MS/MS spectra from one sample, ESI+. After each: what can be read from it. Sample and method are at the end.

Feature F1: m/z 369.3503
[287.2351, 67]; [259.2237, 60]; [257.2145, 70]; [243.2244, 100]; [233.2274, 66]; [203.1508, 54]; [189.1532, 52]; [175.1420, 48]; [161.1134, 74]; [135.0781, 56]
Composition C27H45+; not identified further. A better scan would help confirm this. Much of the strong signal is not assigned to this ion. Elutes at 27.6 min.

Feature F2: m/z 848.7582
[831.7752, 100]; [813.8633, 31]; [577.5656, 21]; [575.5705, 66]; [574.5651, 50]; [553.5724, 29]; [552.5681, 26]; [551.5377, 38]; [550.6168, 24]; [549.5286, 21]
Tentative composition C53H100NO6+. The selected precursor is its M+2 isotope peak. Elutes at 27.4 min.

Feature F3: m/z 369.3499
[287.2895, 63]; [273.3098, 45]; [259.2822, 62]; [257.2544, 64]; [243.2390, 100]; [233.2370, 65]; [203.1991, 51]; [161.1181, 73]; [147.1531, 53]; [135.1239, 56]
Composition C27H45+; not identified further. A better scan would help confirm this. Much of the strong signal is not assigned to this ion. Elutes at 27.7 min.

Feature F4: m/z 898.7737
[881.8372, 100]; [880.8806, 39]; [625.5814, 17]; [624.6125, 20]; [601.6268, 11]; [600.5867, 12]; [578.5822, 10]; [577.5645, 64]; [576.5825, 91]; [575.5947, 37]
Tentative composition C57H102NO6+. The selected precursor is its M+2 isotope peak. Elutes at 27.2 min.

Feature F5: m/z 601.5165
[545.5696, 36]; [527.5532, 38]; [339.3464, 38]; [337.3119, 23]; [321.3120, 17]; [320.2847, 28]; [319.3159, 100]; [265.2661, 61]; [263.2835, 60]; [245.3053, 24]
Tentative composition C39H69O4+. A better scan would help confirm this. Elutes at 27.3 min.

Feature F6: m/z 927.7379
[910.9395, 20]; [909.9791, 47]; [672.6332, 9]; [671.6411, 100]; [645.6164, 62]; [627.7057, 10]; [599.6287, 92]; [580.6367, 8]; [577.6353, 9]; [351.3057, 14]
Composition C59H100NaO6+; not identified further. A better scan would help confirm this. Elutes at 27.5 min.

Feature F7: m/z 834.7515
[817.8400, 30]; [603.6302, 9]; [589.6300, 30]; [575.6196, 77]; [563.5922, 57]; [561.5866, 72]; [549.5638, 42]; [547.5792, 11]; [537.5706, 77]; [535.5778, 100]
Tentative composition C52H100NO6+. Elutes at 27.5 min.

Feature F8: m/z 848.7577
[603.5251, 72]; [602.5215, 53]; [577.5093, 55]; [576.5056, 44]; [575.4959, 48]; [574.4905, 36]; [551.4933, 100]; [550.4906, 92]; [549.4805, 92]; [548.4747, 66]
Composition C53H100NO6+; not identified further. The selected precursor is its M+2 isotope peak. Elutes at 27.3 min.

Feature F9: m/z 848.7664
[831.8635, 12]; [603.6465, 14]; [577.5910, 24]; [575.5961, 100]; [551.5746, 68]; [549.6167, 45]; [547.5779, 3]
Composition C53H102NO6+; not identified further. Likely class: Glycerolipids. A better scan would help confirm this. Estimated probability 0.96. Elutes at 27.8 min.
Annotated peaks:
551.5746 C37H75O2+
577.5910 C39H77O2+

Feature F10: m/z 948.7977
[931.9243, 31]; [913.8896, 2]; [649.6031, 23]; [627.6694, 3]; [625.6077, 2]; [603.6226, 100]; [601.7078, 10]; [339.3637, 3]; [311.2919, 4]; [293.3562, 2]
Tentative composition C61H106NO6+. A better scan would help confirm this. Elutes at 27.4 min.

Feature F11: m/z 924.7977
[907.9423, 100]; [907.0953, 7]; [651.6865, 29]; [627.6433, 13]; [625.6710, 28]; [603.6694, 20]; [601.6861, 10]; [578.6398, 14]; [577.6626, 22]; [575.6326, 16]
Tentative composition C59H106NO6+. Elutes at 27.6 min.

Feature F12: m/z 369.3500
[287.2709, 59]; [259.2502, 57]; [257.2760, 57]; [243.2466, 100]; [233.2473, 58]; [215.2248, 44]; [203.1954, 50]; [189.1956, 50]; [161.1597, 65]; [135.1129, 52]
Tentative composition C27H45+. A better scan would help confirm this. Much of the strong signal is not assigned to this ion. Elutes at 27.9 min.

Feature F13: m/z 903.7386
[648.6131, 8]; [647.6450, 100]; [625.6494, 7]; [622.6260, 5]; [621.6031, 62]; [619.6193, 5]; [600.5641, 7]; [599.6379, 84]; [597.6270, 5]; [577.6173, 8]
Composition C57H100NaO6+; not identified further. A better scan would help confirm this. Elutes at 27.6 min.

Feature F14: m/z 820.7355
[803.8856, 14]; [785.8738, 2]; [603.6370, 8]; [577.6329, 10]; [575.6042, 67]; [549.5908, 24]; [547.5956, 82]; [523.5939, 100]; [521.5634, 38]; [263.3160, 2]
Composition C51H98NO6+; not identified further. A better scan would help confirm this. Elutes at 27.3 min.

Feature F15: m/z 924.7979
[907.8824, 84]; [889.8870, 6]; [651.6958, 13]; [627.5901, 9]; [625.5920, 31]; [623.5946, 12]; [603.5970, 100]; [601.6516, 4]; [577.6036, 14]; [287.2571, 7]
Composition C59H106NO6+; not identified further. Likely class: Glycerolipids. A better scan would help confirm this. Estimated probability 0.97. Elutes at 27.7 min.
Annotated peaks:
287.2571 C17H35O3+
623.5946 C40H79O4+
625.5920 C43H77O2+
627.5901 C39H79O5+

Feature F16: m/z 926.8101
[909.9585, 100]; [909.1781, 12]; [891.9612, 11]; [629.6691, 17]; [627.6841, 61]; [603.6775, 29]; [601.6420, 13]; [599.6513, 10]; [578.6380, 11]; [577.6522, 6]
Tentative composition C59H108NO6+. A better scan would help confirm this. Elutes at 27.9 min.

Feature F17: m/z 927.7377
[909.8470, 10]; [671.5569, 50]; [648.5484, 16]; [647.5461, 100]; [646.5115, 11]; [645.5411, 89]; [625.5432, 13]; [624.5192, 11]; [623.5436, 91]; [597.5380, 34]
Composition C59H100NaO6+; not identified further. A better scan would help confirm this. Elutes at 27.2 min.

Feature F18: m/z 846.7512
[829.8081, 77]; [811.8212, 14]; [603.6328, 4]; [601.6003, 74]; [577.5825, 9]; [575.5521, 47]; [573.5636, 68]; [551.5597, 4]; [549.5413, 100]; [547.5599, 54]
Tentative composition C53H100NO6+. A better scan would help confirm this. Elutes at 27.4 min.

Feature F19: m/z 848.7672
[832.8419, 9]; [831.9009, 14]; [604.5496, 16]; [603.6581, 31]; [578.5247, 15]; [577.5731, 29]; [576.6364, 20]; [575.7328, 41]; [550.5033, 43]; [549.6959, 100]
Tentative composition C53H102NO6+. Elutes at 27.7 min.

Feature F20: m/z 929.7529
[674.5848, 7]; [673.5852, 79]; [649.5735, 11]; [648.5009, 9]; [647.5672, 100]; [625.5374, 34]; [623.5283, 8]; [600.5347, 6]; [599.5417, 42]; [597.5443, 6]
Composition C59H102NaO6+; not identified further. Likely class: Glycerolipids. A better scan would help confirm this. Estimated probability 0.97. Elutes at 27.6 min.
Annotated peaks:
597.5443 C37H73O5+
599.5417 C40H71O3+
673.5852 C45H78NaO2+

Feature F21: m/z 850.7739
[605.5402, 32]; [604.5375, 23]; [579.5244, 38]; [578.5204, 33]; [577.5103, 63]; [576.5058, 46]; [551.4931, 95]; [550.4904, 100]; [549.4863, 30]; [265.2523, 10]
Composition C53H102NO6+; not identified further. The selected precursor is its M+2 isotope peak. Elutes at 27.7 min.

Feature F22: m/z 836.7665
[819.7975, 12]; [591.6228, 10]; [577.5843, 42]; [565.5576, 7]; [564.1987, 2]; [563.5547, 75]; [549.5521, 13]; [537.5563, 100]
Tentative composition C52H102NO6+. A better scan would help confirm this. Elutes at 27.9 min.

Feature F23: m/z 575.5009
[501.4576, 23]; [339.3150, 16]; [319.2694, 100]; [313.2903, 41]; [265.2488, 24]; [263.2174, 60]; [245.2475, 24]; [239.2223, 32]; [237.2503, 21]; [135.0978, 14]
Composition C37H67O4+; not identified further. A better scan would help confirm this. Elutes at 27.8 min.

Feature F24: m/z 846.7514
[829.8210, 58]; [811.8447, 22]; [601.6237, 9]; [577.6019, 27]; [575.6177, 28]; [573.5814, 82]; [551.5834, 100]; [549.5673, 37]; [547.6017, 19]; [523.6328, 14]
Tentative composition C53H100NO6+. A better scan would help confirm this. Elutes at 27.5 min.

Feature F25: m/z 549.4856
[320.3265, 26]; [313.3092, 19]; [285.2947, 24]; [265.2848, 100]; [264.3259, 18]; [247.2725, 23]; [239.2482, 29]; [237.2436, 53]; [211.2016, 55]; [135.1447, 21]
Composition C35H65O4+; not identified further. A better scan would help confirm this. Elutes at 27.3 min.

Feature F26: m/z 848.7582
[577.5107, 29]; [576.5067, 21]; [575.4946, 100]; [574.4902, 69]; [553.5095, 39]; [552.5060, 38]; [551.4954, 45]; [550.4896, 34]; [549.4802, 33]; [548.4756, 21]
Composition C53H100NO6+; not identified further. The selected precursor is its M+2 isotope peak. Elutes at 27.4 min.

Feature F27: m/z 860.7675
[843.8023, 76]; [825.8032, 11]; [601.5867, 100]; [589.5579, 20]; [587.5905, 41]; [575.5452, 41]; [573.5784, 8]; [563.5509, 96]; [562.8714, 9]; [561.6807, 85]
Tentative composition C54H102NO6+. A better scan would help confirm this. Elutes at 27.5 min.

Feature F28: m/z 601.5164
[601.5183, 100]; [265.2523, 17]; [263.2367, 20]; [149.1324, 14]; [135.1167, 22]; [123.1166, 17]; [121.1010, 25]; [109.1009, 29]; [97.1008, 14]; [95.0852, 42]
Ion C39H69O4+, likely [M+H-H2O]+ of C39H70O5; structure open. Estimated probability 0.85. Elutes at 27.8 min.
Annotated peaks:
95.0852 C7H11+
97.1008 C7H13+
109.1009 C8H13+
121.1010 C9H13+
123.1166 C9H15+
135.1167 C10H15+
149.1324 C11H17+
263.2367 C18H31O+
265.2523 C18H33O+
601.5183 C39H69O4+ (precursor)

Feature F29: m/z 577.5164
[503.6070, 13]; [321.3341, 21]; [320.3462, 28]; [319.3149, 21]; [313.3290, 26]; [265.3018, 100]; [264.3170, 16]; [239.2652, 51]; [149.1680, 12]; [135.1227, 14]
Composition C37H69O4+; not identified further. A better scan would help confirm this. Elutes at 27.8 min.

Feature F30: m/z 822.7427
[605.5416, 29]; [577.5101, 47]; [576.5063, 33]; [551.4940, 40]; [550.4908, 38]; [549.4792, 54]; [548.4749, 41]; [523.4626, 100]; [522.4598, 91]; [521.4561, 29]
Tentative composition C51H98NO6+. The selected precursor is its M+2 isotope peak. Elutes at 27.2 min.

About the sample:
Organism or sample type: Homo sapiens
Mass spectrometer: LTQ Velos ETD
Study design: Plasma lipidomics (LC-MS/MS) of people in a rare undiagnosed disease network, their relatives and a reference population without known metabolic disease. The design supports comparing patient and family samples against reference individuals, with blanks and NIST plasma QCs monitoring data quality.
Method: LC-MS/MS lipidomics positive mode
Clinical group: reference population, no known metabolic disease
Material: blood plasma
Data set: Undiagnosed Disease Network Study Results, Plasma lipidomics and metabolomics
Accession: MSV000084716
